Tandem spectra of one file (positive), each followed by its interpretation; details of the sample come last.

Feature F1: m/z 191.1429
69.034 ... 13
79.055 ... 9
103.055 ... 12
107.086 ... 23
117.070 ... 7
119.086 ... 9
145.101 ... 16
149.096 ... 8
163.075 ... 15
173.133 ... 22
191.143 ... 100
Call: [M+H]+ of C13H18O, probably Damascenone, CC=CC(=O)C1=C(C)C=CCC1(C)C.
Peak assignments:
- 69.034 C4H5O+ (*C(=O)C=CC)
- 79.055 C6H7+ (C7H12O lost)
- 103.055 C8H7+ (C5H12O lost)
- 107.086 C8H11+ (C5H8O lost)
- 117.070 C9H9+ (C4H10O lost)
- 119.086 C9H11+ (C4H8O lost)
- 145.101 C11H13+ (C2H6O lost)
- 149.096 C10H13O+ (C3H6 lost)
- 173.133 C13H17+ (H2O lost)
- 191.143 C13H19O+ precursor
Ranked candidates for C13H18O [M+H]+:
- Damascenone, CC=CC(=O)C1=C(C)C=CCC1(C)C, p=0.75
- something else, p=0.25

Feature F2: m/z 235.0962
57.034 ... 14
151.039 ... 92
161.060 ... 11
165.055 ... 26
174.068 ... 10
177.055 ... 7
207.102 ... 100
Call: Best ion formula, uncertain: C13H15O4+.
Peak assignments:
- 57.034 C3H5O+ (C10H10O3 lost)
- 151.039 C8H7O3+ (C5H8O lost)
- 161.060 C10H9O2+ (C3H6O2 lost)
- 165.055 C9H9O3+ (C4H6O lost)
- 174.068 C11H10O2+•
- 177.055 C10H9O3+ (C3H6O lost)
- 207.102 C12H15O3+ (CO lost)

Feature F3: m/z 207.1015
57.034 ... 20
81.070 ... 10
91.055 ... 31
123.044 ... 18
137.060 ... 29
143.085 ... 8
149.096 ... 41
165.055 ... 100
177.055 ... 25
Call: Best ion formula, uncertain: C12H15O3+.
Peak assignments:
- 57.034 C3H5O+ (C9H10O2 lost)
- 81.070 C6H9+ (C6H6O3 lost)
- 91.055 C7H7+ (C5H8O3 lost)
- 123.044 C7H7O2+ (C5H8O lost)
- 137.060 C8H9O2+ (C4H6O lost)
- 143.085 C11H11+ (CH2O2 + H2O lost)
- 149.096 C10H13O+ (C2H2O2 lost)
- 165.055 C9H9O3+ (C3H6 lost)
- 177.055 C10H9O3+ (C2H6 lost)

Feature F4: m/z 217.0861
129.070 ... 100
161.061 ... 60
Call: Best ion formula, uncertain: C13H13O3+. This ion alone may not settle the call.
Peak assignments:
- 129.070 C10H9+ (C3H4O3 lost)

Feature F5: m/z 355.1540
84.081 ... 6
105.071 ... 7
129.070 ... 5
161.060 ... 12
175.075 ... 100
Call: Best ion formula, uncertain: C21H23O5+.
Peak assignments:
- 129.070 C10H9+
- 161.060 C10H9O2+ (C11H14O3 lost)
- 175.075 C11H11O2+ (C10H12O3 lost)

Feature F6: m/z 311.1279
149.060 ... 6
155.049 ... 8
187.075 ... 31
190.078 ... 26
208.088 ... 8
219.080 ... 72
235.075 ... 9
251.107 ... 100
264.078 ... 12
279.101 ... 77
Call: Best ion formula, uncertain: C19H19O4+.
Peak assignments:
- 149.060 C9H9O2+ (C10H10O2 lost)
- 155.049 C11H7O+ (C8H12O3 lost)
- 187.075 C12H11O2+ (C7H8O2 lost)
- 190.078 C15H10+•
- 219.080 C16H11O+ (C3H8O3 lost)
- 235.075 C16H11O2+ (C3H8O2 lost)
- 251.107 C17H15O2+ (C2H4O2 lost)
- 264.078 C17H12O3+•
- 279.101 C18H15O3+ (CH4O lost)
Ranked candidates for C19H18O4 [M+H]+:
- dimethyl 2-benzhydrylidenebutanedioate, COC(=O)CC(C(=O)OC)=C(c1ccccc1)c1ccccc1, p=0.16
- something else, p=0.84

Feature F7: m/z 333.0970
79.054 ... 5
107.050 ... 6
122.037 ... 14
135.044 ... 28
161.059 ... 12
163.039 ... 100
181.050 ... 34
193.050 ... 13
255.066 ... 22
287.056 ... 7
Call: Best ion formula, uncertain: C17H17O7+.
Peak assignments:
- 79.054 C6H7+
- 107.050 C7H7O+
- 122.037 C7H6O2+•
- 135.044 C8H7O2+ (C9H10O5 lost)
- 161.059 C10H9O2+ (C7H8O5 lost)
- 163.039 C9H7O3+ (C8H10O4 lost)
- 181.050 C9H9O4+ (C8H8O3 lost)
- 193.050 C10H9O4+ (C7H8O3 lost)
- 255.066 C15H11O4+ (C2H6O3 lost)
- 287.056 C15H11O6+ (C2H6O lost)

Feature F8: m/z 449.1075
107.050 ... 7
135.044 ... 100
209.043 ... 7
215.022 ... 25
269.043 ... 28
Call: Best ion formula, uncertain: C21H21O11+.
Peak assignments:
- 107.050 C7H7O+
- 135.044 C8H7O2+
- 269.043 C15H9O5+ (C6H12O6 lost)
